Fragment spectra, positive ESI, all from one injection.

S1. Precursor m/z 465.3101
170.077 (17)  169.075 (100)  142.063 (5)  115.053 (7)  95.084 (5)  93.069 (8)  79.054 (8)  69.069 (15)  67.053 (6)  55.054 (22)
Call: Low-mass fragments fit 69.069 C5H9+, 55.054 C4H7+. RT 2.2 min.

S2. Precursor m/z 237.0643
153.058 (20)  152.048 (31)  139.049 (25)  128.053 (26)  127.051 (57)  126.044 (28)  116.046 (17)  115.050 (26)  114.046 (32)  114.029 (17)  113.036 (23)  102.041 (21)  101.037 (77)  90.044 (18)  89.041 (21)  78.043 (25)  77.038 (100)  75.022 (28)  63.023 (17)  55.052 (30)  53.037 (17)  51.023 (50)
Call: Formula candidates: C14H9N2O2+ (74% of fragment height). If C14H9N2O2+: main product ions: 152.048 C11H6N+, 101.037 C8H5+, 77.038 C6H5+, 51.023 C4H3+. RT 1.8 min.

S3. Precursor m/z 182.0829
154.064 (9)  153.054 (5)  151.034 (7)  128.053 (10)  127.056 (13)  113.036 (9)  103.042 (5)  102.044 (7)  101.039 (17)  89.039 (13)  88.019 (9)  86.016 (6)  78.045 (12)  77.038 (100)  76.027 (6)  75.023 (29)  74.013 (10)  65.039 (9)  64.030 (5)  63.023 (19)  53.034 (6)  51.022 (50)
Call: Low-mass fragments fit 89.039 C7H5+, 65.039 C5H5+. Formula candidates: C6H16NO3S+ (53% of fragment height). RT 1.4 min.

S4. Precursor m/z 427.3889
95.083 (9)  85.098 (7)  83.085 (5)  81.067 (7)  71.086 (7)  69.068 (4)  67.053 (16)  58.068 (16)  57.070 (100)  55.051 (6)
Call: Low-mass fragments fit 83.085 C6H11+, 71.086 C5H11+, 57.070 C4H9+. Formula candidates: C30H51O+ (40% of fragment height); C25H51N2O3+ (40% of fragment height). RT 2.5 min.

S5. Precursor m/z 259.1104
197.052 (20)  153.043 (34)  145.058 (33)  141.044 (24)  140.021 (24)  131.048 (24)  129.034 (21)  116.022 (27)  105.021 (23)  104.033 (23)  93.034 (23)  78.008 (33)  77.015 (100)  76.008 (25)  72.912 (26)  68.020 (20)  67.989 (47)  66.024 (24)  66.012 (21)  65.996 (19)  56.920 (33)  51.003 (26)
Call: Low-mass fragments fit 104.033 C3H6NO3+. Formula candidates: C11H19N2O3S+ (67% of fragment height). RT 0.9 min.

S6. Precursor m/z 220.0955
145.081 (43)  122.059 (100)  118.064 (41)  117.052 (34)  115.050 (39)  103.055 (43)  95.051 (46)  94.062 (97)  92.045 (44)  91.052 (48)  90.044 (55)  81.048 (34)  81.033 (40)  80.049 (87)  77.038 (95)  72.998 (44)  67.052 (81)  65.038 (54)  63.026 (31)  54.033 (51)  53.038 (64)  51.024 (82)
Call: Main product ions: 122.059 C7H8NO+, 77.038 C6H5+. Tentative composition C12H14NO3+. RT 0.7 min.
Chance of each structure for C12H13NO3 [M+H]+: [1-[5-(furan-2-yl)-1,2-oxazol-3-yl]cyclobutyl]methanol, OCC1(c2cc(-c3ccco3)on2)CCC1 0.10; not listed 0.90

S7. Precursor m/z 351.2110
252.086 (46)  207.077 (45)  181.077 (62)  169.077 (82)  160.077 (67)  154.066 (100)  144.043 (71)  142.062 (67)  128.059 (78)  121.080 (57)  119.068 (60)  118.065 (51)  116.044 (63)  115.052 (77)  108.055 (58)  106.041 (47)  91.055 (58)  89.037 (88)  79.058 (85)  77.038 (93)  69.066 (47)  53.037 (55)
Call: Low-mass fragments fit 119.068 C5H11O3+, 118.065 C8H8N+. RT 1.7 min.

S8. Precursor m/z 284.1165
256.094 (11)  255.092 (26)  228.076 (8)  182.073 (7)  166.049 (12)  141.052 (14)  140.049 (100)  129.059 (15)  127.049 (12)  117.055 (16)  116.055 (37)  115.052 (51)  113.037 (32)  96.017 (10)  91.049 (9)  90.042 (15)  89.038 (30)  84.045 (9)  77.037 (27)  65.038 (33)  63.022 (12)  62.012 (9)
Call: Low-mass fragments fit 96.017 C3H2N3O+, 84.045 C4H6NO+. RT 1.6 min.

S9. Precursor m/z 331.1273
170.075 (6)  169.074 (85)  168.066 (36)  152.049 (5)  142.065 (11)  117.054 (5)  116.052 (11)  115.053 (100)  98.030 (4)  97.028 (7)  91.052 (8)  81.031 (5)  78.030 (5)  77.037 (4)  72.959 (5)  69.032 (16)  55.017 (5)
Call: Losses from the precursor: C6H10O5 to 169.074. Low-mass fragments fit 142.065 C10H8N+, 55.017 C3H3O+. RT 1.0 min.

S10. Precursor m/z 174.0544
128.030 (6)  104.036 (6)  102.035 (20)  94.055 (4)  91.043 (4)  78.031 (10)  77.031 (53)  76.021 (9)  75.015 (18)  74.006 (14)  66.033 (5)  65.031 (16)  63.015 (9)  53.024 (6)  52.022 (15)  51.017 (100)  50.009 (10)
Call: The ion is C10H8NO2+. A better scan would help confirm this. Much of the strong signal is not assigned to this ion. RT 0.6 min.

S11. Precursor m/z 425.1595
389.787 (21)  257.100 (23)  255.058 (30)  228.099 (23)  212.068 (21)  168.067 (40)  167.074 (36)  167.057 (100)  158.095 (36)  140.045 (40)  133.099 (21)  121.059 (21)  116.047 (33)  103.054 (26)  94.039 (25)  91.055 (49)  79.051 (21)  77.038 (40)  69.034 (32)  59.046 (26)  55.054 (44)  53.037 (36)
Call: Low-mass fragments fit 55.054 C4H7+. RT 2.0 min.

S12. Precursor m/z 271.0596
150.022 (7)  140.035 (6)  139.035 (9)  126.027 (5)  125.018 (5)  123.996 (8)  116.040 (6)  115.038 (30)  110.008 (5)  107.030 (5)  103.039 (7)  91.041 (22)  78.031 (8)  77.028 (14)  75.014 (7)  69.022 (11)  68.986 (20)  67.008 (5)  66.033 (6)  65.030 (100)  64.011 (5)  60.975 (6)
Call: The ion is C15H11O5+. A better scan would help confirm this. Much of the strong signal is not assigned to this ion. RT 1.3 min.

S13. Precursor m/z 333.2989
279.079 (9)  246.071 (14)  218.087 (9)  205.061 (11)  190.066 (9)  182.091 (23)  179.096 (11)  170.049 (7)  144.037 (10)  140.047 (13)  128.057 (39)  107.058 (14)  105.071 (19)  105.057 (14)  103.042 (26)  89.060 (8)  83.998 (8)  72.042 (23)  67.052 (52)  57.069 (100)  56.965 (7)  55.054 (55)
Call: Low-mass fragments fit 89.060 C4H9O2+, 57.069 C4H9+, 55.054 C4H7+. RT 2.3 min.

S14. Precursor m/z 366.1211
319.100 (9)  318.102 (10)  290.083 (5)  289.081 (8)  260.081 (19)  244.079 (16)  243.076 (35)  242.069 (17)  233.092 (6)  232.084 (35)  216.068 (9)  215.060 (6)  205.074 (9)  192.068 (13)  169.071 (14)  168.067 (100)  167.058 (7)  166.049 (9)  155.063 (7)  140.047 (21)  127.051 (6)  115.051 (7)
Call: Unassigned. RT 1.7 min.

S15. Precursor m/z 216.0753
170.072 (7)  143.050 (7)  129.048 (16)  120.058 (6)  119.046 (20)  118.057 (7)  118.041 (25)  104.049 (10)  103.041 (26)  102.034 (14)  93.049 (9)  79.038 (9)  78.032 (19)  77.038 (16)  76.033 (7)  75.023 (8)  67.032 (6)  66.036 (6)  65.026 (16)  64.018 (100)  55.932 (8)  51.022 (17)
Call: Ion C11H10N3O2+, likely [M+H]+ of C11H9N3O2; structure open. A better scan would help confirm this. RT 0.6 min.

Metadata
Source: Antarctic bacteria
Instrument: Agilent QTOF
This injection: medium: IMA
Study: Genomic and metabolomic analysis of Antarctic bacteria revealed culture and elicitation conditions for the production of antimicrobial compounds
Keywords: Metabolome, Antarctic, Bacteria
MassIVE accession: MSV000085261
